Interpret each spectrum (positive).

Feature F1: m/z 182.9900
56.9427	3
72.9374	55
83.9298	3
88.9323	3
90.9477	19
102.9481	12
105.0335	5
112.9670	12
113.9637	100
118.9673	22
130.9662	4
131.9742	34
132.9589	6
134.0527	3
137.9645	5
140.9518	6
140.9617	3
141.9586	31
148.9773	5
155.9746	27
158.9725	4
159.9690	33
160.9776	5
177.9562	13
Reads as inorganic or metal-containing ion. Retention time: 0.2 min.

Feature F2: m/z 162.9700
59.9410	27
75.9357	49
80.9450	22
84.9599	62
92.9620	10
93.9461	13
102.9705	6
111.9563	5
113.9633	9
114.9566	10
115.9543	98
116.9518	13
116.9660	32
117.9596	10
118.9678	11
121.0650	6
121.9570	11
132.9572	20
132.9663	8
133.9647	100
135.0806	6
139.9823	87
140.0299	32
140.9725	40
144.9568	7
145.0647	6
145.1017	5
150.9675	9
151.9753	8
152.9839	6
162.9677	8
Reads as inorganic or metal-containing ion. Retention time: 0.2 min.

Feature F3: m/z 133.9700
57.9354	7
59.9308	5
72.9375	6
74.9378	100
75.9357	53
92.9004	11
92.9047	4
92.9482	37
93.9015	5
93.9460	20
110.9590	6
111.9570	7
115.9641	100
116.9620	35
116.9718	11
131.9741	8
Reads as inorganic or metal-containing ion. Retention time: 0.2 min.

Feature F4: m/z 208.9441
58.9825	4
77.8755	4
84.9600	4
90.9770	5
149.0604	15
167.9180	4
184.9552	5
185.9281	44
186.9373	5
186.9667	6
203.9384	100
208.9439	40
Reads as inorganic or metal-containing ion. Retention time: 0.3 min.

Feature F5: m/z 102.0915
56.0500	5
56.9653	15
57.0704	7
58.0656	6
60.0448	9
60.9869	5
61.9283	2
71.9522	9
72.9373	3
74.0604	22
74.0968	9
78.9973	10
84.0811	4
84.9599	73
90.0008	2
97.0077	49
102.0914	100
Composition C5H12NO+; not identified further. Retention time: 0.3 min.

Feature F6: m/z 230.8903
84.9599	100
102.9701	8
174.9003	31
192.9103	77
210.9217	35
Reads as inorganic or metal-containing ion. Retention time: 0.3 min.

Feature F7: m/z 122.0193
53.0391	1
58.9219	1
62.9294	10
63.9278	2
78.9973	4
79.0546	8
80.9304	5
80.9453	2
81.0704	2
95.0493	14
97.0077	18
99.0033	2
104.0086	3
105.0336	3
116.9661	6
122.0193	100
Precursor loses H2O to 104.0086. Retention time: 0.4 min.

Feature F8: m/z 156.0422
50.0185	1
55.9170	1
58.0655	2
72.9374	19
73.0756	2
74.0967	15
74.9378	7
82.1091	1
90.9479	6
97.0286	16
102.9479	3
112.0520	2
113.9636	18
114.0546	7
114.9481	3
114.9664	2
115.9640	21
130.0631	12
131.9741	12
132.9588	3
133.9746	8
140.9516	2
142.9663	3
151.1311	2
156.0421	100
Reads as inorganic or metal-containing ion. Retention time: 1.0 min.

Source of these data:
Mass spectrometer: Q Exactive
Run type: blank
Method: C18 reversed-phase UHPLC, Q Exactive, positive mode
Data set: SEED - Rat Cecum
Keywords: SEED, CMI, rat, cecum
